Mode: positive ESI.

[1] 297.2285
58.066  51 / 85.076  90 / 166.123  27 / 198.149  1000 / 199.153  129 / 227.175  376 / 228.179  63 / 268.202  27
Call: Candidate ion formulas, none certain: C15H29N4O2+ (80% of fragment height). If right, neutral C15H28N4O2, [M+H]+. If C15H29N4O2+: assigned ions: 227.175 C12H23N2O2+, 198.149 C11H20NO2+, 85.076 C4H9N2+, 58.066 C3H8N+. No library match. Eluted at 172 s.

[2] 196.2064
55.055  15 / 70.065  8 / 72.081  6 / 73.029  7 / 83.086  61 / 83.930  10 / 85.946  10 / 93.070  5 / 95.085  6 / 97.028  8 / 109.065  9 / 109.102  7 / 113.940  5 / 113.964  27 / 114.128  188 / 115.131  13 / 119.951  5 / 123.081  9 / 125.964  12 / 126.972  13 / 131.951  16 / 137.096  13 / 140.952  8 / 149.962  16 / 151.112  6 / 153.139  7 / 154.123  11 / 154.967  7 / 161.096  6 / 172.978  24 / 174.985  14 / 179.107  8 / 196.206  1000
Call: [M+H]+ of C13H25N; a weak lead is N,N-Dicyclohexylmethylamine, CN(C1CCCCC1)C1CCCCC1 or something close to it. Likely class: Organonitrogen compounds. Eluted at 167 s.
Chance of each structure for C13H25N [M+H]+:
- N,N-Dicyclohexylmethylamine, CN(C1CCCCC1)C1CCCCC1 0.40
- not listed 0.60
Peak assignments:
- 196.206: C13H26N+ precursor
- 114.128: C7H16N+ (loss of C6H10)
- 83.086: C6H11+ (loss of C7H15N)
- 70.065: C4H8N+ (loss of C9H18)
- 55.055: C4H7+ (loss of C9H19N)

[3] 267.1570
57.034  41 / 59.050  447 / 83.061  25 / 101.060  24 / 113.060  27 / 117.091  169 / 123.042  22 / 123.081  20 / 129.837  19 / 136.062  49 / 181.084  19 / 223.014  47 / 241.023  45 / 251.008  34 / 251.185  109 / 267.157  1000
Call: Likely formula C13H24O4 ([M+Na]+, ion C13H24NaO4+). This scan alone may not settle the call. Eluted at 167 s.
Peak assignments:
- 267.157: C13H24NaO4+ precursor
- 181.084: C8H14NaO3+ (loss of C5H10O)
- 123.081: C8H11O+ (loss of C5H13NaO3)
- 123.042: C5H8NaO2+ (loss of C8H16O2)
- 117.091: C6H13O2+ (loss of C7H11NaO2)
- 113.060: C6H9O2+ (loss of C7H15NaO2)
- 101.060: C5H9O2+ (loss of C8H15NaO2)
- 59.050: C3H7O+
- 57.034: C3H5O+

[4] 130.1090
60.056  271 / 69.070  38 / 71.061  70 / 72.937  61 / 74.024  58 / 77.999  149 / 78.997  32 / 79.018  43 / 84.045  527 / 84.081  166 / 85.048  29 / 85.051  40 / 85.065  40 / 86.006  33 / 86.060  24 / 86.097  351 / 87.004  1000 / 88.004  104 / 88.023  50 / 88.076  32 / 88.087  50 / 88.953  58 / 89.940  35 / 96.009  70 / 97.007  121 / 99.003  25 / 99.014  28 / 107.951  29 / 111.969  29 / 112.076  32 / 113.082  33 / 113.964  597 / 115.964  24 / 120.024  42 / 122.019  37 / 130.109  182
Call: Likely formula C4H11N5 ([M+H]+, ion C4H12N5+). Some main peaks are unassigned, so the spectrum may be mixed. Eluted at 173 s.

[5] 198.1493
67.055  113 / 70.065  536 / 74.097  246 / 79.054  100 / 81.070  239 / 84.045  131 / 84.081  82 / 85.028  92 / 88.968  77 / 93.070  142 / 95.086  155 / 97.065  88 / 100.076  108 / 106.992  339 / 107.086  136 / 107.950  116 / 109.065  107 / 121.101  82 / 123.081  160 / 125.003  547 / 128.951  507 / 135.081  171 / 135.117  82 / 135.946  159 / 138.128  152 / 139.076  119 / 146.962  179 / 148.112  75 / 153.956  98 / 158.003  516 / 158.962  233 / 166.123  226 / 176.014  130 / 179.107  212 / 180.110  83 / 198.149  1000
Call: Ion formula C11H20NO2+; adduct and structure open. This ion alone may not settle the call. Eluted at 171 s.
Peak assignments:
- 198.149: C11H20NO2+ precursor
- 166.123: C10H16NO+ (loss of CH4O)
- 148.112: C10H14N+ (loss of CH6O2)
- 139.076: C8H11O2+ (loss of C3H9N)
- 138.128: C9H16N+ (loss of C2H4O2)
- 135.117: C10H15+ (loss of CH5NO2)
- 135.081: C9H11O+ (loss of C2H9NO)
- 123.081: C8H11O+ (loss of C3H9NO)
- 121.101: C9H13+ (loss of C2H7NO2)
- 109.065: C7H9O+ (loss of C4H11NO)
- 107.086: C8H11+ (loss of C3H9NO2)
- 100.076: C5H10NO+ (loss of C6H10O)
- 97.065: C6H9O+ (loss of C5H11NO)
- 95.086: C7H11+ (loss of C4H9NO2)
- 93.070: C7H9+ (loss of C4H11NO2)
- 85.028: C4H5O2+ (loss of C7H15N)
- 84.081: C5H10N+ (loss of C6H10O2)
- 84.045: C4H6NO+ (loss of C7H14O)
- 81.070: C6H9+ (loss of C5H11NO2)
- 79.054: C6H7+ (loss of C5H13NO2)
- 74.097: C4H12N+ (loss of C7H8O2)
- 70.065: C4H8N+ (loss of C7H12O2)
- 67.055: C5H7+ (loss of C6H13NO2)

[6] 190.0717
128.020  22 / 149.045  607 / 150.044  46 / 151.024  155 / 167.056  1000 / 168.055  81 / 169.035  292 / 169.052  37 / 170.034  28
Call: Reads as siloxane background ion. Eluted at 169 s.

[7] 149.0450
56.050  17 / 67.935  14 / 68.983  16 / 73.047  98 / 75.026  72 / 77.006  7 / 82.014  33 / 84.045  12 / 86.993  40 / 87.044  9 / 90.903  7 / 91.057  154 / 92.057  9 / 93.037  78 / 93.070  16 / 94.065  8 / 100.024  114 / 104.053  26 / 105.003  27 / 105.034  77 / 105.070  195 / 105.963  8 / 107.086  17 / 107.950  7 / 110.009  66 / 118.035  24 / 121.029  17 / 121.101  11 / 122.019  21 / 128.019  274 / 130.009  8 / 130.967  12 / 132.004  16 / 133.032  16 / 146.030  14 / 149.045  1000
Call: Fragments with one fitting formula: 56.050 C3H6N+. Formula: undetermined. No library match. Eluted at 169 s.

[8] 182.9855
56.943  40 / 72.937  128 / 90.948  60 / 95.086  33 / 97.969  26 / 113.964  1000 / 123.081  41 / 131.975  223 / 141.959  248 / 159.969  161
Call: Reads as inorganic or metal-containing ion. Eluted at 172 s.

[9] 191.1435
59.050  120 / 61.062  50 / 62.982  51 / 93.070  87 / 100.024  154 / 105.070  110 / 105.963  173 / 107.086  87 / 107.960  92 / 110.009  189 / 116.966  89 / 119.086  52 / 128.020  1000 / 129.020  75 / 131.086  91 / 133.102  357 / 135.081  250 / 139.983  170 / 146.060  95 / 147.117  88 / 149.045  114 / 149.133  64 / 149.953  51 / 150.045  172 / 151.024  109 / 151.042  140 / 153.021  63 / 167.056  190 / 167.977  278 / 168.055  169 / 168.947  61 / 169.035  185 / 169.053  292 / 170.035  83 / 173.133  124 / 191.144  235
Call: Ion formula probably C13H19O+. Some main peaks are unassigned, so the spectrum may be mixed. Eluted at 173 s.

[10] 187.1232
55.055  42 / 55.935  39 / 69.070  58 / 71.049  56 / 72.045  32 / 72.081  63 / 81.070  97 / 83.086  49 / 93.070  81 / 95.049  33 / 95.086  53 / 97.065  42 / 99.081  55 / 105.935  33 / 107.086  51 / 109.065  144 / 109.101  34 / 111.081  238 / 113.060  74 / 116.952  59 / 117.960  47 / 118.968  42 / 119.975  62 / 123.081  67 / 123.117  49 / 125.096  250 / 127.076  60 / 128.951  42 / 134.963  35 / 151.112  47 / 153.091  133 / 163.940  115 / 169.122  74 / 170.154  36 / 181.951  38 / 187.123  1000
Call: Fragments with one fitting formula: 123.117 C9H15+, 109.101 C8H13+, 107.086 C8H11+, 95.086 C7H11+, 93.070 C7H9+, 83.086 C6H11+, 81.070 C6H9+, 69.070 C5H9+, 55.055 C4H7+. Formula: undetermined. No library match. Eluted at 167 s.

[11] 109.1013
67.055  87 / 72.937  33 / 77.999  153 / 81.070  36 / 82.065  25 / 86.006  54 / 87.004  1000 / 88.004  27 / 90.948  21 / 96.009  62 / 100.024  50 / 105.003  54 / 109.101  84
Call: Ion formula C8H13+; adduct and structure open. This scan alone may not settle the call. Some main peaks are unassigned, so the spectrum may be mixed. Eluted at 172 s.

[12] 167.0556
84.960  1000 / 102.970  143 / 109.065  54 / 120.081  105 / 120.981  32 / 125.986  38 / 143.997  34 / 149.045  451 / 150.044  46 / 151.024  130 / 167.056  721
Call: Ion formula probably C6H7N4O2+. This spectrum alone may not be enough to confirm it. Eluted at 169 s.

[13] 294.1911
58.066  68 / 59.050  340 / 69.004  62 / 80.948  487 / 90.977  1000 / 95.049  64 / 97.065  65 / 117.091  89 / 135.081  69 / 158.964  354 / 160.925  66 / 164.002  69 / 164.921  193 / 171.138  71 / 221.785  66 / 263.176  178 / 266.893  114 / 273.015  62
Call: Reads as inorganic or metal-containing ion. Eluted at 170 s.

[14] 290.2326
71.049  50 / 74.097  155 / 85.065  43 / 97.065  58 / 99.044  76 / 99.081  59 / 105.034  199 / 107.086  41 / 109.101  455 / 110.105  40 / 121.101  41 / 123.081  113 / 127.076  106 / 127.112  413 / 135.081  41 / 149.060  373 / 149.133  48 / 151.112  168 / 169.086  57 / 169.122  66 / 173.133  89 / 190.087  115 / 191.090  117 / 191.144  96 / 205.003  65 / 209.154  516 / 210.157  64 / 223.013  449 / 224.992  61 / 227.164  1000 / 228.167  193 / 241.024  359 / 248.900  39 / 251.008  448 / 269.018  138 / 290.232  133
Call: Ion formula probably C15H32NO4+. Eluted at 168 s.
Peak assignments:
- 290.232: C15H32NO4+ precursor
- 227.164: C13H23O3+ (loss of C2H9NO)
- 209.154: C13H21O2+ (loss of C2H11NO2)
- 191.144: C13H19O+ (loss of C2H13NO3)
- 173.133: C13H17+ (loss of C2H15NO4)
- 151.112: C10H15O+ (loss of C5H17NO3)
- 149.133: C11H17+ (loss of C4H15NO4)
- 135.081: C9H11O+ (loss of C6H21NO3)
- 127.112: C8H15O+ (loss of C7H17NO3)
- 127.076: C7H11O2+ (loss of C8H21NO2)
- 123.081: C8H11O+ (loss of C7H21NO3)
- 121.101: C9H13+ (loss of C6H19NO4)
- 109.101: C8H13+ (loss of C7H19NO4)
- 107.086: C8H11+ (loss of C7H21NO4)
- 105.034: C7H5O+ (loss of C8H27NO3)
- 99.081: C6H11O+ (loss of C9H21NO3)
- 99.044: C5H7O2+ (loss of C10H25NO2)
- 97.065: C6H9O+ (loss of C9H23NO3)
- 85.065: C5H9O+
- 74.097: C4H12N+
- 71.049: C4H7O+

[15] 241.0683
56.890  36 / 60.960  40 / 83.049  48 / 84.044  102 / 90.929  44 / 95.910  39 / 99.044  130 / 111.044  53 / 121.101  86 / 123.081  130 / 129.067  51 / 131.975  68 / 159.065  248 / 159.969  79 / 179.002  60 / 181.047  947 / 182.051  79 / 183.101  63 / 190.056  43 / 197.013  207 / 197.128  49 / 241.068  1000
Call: [M+Na]+ of C9H14O6; a weak lead is triacetin, CC(=O)OCC(COC(C)=O)OC(C)=O or something close to it. Eluted at 174 s.
Chance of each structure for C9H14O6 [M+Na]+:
- triacetin, CC(=O)OCC(COC(C)=O)OC(C)=O 0.43
- dimethyl 3-acetyloxypentanedioate, COC(=O)CC(CC(=O)OC)OC(C)=O 0.07
- not listed 0.50
Peak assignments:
- 241.068: C9H14NaO6+ precursor
- 181.047: C7H10NaO4+ (loss of C2H4O2)
- 159.065: C7H11O4+ (loss of C2H3NaO2)
- 123.081: C8H11O+ (loss of CH3NaO5)
- 111.044: C6H7O2+ (loss of C3H7NaO4)
- 99.044: C5H7O2+ (loss of C4H7NaO4)
- 83.049: C5H7O+ (loss of C4H7NaO5)

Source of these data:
Run details: blank injection
